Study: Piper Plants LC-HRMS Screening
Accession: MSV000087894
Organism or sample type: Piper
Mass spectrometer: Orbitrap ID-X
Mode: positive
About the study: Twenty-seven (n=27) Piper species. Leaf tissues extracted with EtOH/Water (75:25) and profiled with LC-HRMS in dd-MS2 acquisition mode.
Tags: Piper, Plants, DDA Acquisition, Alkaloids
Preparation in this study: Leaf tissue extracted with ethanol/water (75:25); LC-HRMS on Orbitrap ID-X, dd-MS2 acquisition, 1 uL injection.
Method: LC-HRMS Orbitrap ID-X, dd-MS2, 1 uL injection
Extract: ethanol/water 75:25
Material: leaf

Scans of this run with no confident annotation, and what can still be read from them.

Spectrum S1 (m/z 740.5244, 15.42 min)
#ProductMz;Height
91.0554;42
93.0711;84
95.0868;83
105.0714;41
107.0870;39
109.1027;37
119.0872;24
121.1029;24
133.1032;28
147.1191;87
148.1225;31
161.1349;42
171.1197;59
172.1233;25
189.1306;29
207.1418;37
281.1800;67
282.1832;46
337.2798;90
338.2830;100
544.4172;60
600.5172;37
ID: Composition C41H75NO8P+; not identified further.

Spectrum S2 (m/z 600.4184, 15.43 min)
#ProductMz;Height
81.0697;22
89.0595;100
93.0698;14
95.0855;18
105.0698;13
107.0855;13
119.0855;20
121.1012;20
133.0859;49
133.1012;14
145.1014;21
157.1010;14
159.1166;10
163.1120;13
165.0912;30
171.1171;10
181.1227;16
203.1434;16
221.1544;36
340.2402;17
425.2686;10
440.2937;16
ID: Fragments with one fitting formula: 165.0912 C10H13O2+, 145.1014 C11H13+, 133.0859 C6H13O3+, 121.1012 C9H13+, 119.0855 C9H11+, 95.0855 C7H11+, 89.0595 C4H9O2+, 81.0697 C6H9+. No formula scored well. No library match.

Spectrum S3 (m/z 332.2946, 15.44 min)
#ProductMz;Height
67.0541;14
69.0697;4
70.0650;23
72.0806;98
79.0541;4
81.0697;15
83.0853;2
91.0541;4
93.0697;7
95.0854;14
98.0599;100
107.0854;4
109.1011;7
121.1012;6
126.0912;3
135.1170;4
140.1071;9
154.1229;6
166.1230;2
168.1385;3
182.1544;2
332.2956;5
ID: C22H38NO+; most likely C22H37NO as [M+H]+. No structure assigned. (p = 0.95)

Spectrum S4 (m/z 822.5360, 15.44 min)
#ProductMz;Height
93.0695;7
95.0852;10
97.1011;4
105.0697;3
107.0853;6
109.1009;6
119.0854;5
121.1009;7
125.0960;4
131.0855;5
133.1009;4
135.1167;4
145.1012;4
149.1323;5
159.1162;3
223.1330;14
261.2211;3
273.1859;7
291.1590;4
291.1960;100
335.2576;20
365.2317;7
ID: C45H76NO12+; most likely C45H72O12 as [M+NH4]+. No structure assigned. (p = 0.73)

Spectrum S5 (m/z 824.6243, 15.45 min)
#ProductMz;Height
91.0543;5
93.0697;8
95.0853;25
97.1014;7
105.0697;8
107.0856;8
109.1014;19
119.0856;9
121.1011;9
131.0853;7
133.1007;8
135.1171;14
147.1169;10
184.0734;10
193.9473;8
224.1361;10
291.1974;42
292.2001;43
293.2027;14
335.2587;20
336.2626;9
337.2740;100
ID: Fragments with one fitting formula: 147.1169 C11H15+, 135.1171 C10H15+, 133.1007 C10H13+, 121.1011 C9H13+, 119.0856 C9H11+, 109.1014 C8H13+, 95.0853 C7H11+, 93.0697 C7H9+. No formula scored well. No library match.

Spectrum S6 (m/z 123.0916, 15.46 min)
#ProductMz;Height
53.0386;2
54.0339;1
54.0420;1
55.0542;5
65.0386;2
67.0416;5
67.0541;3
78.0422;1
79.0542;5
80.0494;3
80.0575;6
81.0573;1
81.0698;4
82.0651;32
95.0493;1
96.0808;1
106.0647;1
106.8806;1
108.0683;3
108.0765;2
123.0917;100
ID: Fragments with one fitting formula: 82.0651 C5H8N+, 81.0698 C6H9+, 80.0494 C5H6N+, 79.0542 C6H7+, 67.0541 C5H7+, 65.0386 C5H5+, 55.0542 C4H7+, 53.0386 C4H5+. Ranked ion formulas (unconfirmed): C7H11N2+ (score 0.88, explains 79%). If right, neutral C7H10N2, [M+H]+. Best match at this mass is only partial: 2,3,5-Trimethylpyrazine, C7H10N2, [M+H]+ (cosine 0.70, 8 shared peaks).

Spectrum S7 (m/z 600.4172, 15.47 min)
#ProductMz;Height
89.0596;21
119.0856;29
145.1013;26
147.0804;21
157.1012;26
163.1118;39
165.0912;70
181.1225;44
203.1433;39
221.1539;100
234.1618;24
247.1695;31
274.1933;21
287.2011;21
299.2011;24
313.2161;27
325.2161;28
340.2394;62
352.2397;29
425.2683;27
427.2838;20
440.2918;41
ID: Fragments with one fitting formula: 165.0912 C10H13O2+, 163.1118 C11H15O+, 157.1012 C12H13+, 145.1013 C11H13+, 119.0856 C9H11+, 89.0596 C4H9O2+. Ranked ion formulas (unconfirmed): C36H59NO4P+ (score 0.12, explains 100%). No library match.

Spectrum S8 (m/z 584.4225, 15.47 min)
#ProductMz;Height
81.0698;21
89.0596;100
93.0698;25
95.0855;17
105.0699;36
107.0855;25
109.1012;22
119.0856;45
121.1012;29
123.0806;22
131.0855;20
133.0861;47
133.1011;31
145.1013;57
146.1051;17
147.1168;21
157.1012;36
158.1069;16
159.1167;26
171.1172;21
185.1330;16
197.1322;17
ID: Fragments with one fitting formula: 157.1012 C12H13+, 145.1013 C11H13+, 133.1011 C10H13+, 133.0861 C6H13O3+, 121.1012 C9H13+, 119.0856 C9H11+, 105.0699 C8H9+, 89.0596 C4H9O2+. No formula scored well. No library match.

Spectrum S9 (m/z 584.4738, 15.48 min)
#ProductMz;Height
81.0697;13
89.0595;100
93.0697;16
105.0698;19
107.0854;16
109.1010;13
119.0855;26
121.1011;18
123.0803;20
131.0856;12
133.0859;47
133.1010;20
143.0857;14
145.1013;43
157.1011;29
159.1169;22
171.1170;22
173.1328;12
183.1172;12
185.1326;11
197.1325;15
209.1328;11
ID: C30H66NO9+; most likely C30H62O9 as [M+NH4]+. No structure assigned. Class: Organooxygen compounds. This scan alone may not settle the call. (p = 0.89).
Chance of each structure for C30H62O9 [M+NH4]+: CCCCCCCCCCCCCCOCCOCCOCCOCCOCCOCCOCCOCCO, p=36%; none of these, p=64%

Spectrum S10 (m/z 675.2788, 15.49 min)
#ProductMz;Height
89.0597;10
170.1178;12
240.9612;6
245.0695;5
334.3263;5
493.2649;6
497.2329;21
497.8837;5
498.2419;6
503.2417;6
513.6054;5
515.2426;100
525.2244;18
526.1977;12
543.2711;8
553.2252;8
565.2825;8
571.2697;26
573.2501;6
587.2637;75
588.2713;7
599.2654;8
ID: Fragments with one fitting formula: 170.1178 C9H16NO2+, 89.0597 C4H9O2+. No formula scored well. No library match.

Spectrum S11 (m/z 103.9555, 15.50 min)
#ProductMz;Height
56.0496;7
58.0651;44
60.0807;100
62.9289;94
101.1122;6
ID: No formula scored well. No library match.

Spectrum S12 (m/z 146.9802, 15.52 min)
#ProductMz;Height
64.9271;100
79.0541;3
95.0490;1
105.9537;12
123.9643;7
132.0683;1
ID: Likely inorganic or metal-containing ion. This scan alone may not settle the call. (p = 0.74)

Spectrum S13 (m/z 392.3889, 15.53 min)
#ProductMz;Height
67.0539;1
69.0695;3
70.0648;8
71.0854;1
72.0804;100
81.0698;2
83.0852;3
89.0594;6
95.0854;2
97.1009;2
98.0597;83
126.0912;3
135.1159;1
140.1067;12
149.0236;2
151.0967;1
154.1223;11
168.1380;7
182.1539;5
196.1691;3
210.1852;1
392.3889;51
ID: Tentatively the lipid FA 22:1 amide of pyrrolidine (C26H49NO, [M+H]+). (p = 0.57)

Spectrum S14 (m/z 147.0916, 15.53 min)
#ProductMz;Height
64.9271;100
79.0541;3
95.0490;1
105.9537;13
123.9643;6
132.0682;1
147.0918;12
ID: Tentative composition C9H11N2+. The call may need more than this one scan. Much of the strong signal is not assigned to this ion.

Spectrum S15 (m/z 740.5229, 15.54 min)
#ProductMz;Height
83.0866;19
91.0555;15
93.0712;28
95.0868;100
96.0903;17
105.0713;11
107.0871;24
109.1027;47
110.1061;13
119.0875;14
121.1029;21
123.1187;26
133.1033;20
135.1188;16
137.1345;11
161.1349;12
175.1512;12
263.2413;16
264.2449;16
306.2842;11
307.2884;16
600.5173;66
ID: Composition C41H75NO8P+; not identified further.

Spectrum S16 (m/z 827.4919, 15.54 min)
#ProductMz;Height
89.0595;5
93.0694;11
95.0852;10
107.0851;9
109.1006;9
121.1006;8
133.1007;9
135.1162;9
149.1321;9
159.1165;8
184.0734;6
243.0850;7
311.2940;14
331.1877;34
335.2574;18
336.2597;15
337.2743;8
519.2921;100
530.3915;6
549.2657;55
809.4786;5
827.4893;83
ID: Fragments with one fitting formula: 149.1321 C11H17+, 135.1162 C10H15+, 133.1007 C10H13+, 121.1006 C9H13+, 109.1006 C8H13+, 107.0851 C8H11+, 95.0852 C7H11+, 93.0694 C7H9+. No formula scored well. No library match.

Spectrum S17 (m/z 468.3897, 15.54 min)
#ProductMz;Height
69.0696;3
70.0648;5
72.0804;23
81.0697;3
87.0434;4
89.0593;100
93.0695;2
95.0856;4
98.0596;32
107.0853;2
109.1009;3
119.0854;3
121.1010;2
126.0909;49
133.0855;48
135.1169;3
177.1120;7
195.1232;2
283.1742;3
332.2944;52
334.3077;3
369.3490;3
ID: Tentative composition C24H54NO7+. This scan alone may not settle the call. (p = 0.73)

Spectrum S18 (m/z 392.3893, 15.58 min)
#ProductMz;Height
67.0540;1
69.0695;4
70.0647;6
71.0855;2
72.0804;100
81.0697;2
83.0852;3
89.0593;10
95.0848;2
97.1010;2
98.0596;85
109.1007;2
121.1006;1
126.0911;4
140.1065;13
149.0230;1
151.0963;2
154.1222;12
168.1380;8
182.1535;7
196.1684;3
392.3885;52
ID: Tentatively the lipid FA 22:1 amide of pyrrolidine (C26H49NO, [M+H]+). (p = 0.57)

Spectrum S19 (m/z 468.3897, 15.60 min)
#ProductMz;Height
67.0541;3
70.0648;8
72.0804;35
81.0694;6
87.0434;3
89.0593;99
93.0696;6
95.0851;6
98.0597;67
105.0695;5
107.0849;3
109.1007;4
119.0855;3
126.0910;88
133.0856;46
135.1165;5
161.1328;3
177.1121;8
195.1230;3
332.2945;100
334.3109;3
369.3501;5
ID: Tentative composition C24H54NO7+. This scan alone may not settle the call. (p = 0.79)

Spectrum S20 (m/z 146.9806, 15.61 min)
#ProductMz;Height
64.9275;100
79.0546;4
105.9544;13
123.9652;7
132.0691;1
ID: Likely inorganic or metal-containing ion. This scan alone may not settle the call. (p = 0.77)

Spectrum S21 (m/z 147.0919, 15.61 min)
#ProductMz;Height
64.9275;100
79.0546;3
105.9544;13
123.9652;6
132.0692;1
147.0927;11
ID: Tentative composition C9H11N2+. The call may need more than this one scan. Much of the strong signal is not assigned to this ion.

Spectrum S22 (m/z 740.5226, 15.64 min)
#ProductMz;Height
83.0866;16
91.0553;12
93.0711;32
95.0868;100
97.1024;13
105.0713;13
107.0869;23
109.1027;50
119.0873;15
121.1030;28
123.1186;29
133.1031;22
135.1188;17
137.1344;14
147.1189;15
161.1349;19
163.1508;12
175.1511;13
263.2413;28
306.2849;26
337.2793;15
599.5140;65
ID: Composition C41H75NO8P+; not identified further.
